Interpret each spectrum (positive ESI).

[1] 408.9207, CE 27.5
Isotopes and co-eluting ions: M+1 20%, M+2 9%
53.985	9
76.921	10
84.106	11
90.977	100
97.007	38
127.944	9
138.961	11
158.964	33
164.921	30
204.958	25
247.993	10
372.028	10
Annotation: Likely inorganic or metal-containing ion. It comes off at 1993 s.

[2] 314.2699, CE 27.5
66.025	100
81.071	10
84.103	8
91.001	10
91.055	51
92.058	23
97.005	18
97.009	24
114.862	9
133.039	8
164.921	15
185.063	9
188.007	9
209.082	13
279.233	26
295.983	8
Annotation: Best ion formula, uncertain: C18H36NO3+. This scan alone may not settle the call. Much of the strong signal is not assigned to this ion. The spectrum may be mixed. It comes off at 1994 s.

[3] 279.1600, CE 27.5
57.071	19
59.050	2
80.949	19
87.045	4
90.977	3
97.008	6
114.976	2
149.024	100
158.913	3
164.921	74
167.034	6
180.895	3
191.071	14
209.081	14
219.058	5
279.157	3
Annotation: Best ion formula, uncertain: C16H23O4+. Class: Benzene and substituted derivatives. This scan alone may not settle the call. The spectrum may be mixed. It comes off at 1994 s.
Structure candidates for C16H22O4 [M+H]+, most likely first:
  0.07 Diisobutyl phthalate, CC(C)COC(=O)c1ccccc1C(=O)OCC(C)C
  0.03 O=C1CCC2(CC1)OOC1(O2)C2CC3CC(C2)CC1C3
  0.90 other
Assigned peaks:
  m/z 279.157 precursor
  m/z 209.081 C11H13O4+ (C5H10 lost)
  m/z 191.071 C11H11O3+ (C5H12O lost)
  m/z 167.034 C8H7O4+
  m/z 149.024 C8H5O3+
  m/z 57.071 C4H9+

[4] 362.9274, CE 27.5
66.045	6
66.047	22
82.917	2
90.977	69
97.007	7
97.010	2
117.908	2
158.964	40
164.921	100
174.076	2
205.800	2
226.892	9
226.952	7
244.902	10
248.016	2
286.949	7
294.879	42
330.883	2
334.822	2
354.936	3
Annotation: Likely inorganic or metal-containing ion. The spectrum may be mixed. It comes off at 1995 s.

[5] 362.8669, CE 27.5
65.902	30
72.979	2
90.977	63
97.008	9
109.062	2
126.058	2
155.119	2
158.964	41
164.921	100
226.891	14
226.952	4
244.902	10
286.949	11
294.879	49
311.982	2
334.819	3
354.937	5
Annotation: Likely inorganic or metal-containing ion. The spectrum may be mixed. It comes off at 1995 s.

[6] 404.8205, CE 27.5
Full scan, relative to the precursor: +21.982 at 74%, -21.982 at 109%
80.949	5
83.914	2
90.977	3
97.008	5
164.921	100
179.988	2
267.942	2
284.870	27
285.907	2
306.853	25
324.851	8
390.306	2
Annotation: Likely inorganic or metal-containing ion. It comes off at 1995 s.

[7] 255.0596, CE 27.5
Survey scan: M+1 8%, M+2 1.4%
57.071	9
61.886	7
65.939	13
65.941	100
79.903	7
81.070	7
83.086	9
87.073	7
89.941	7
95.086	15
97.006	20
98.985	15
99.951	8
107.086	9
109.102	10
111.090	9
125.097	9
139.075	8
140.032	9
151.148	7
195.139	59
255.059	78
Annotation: Unknown. It comes off at 1995 s.

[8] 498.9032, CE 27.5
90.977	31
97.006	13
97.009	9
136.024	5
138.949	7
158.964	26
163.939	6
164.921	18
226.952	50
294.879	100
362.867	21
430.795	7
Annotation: Likely inorganic or metal-containing ion. The spectrum may be mixed. It comes off at 1996 s.

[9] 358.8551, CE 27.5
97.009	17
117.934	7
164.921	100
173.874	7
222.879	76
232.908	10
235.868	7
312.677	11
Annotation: Likely inorganic or metal-containing ion. The spectrum may be mixed. It comes off at 1996 s.

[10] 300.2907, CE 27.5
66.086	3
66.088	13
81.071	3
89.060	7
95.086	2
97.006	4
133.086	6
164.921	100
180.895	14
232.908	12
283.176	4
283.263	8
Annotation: Best ion formula, uncertain: C18H38NO2+. Much of the strong signal is not assigned to this ion. The spectrum may be mixed. It comes off at 1997 s.

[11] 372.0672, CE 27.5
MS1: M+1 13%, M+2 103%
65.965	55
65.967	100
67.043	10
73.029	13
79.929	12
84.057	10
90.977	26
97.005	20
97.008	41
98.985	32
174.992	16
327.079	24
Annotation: Likely inorganic or metal-containing ion. This scan alone may not settle the call. It comes off at 1997 s.

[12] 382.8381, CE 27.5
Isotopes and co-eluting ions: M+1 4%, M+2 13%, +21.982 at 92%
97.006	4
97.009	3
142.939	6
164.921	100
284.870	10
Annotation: Likely inorganic or metal-containing ion. It comes off at 1998 s.

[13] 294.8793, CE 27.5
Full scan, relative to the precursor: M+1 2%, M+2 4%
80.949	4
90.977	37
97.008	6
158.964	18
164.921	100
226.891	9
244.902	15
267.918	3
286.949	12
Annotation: Likely inorganic or metal-containing ion. It comes off at 1998 s.

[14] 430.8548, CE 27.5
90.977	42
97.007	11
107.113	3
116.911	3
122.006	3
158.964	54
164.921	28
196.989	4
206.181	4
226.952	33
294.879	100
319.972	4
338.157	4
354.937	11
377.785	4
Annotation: Likely inorganic or metal-containing ion. The spectrum may be mixed. It comes off at 1998 s.

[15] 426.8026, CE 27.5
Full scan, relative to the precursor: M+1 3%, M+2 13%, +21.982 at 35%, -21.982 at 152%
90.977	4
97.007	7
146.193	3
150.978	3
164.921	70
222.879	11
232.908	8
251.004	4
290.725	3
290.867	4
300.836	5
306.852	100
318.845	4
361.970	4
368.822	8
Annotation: Likely inorganic or metal-containing ion. It comes off at 1998 s.

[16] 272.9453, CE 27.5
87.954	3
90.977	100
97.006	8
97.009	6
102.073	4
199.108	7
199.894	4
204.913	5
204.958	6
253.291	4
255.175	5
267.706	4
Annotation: Likely inorganic or metal-containing ion. This scan alone may not settle the call. The spectrum may be mixed. It comes off at 1999 s.

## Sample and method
Sample origin: Homo sapiens
Acquired on: Thermo Q Exactive Orbitrap
Study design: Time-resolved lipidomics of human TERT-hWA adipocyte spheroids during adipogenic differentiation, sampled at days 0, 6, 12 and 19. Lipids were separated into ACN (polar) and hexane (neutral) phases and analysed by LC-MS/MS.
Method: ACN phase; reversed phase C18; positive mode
Extract: ACN phase
Material: Adipocyte spheroids
Time: day 19
Treatment: adipogenic differentiation cocktail
Strain: TERT-hWA
Title: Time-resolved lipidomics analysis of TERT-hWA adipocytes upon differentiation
